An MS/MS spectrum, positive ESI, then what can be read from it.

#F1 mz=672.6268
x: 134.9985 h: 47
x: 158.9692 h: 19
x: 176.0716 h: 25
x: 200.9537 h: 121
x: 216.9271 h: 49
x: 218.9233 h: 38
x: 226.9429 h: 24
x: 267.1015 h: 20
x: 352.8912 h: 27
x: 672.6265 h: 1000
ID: Likely inorganic or metal-containing ion. It comes off at 570 s.

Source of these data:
Source given for the study: animalia
Acquired on: maXis
Preparation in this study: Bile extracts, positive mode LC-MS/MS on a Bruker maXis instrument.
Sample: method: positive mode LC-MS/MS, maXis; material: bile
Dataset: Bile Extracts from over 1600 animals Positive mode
Keywords: Bile Acids, Animals, Bile Salts
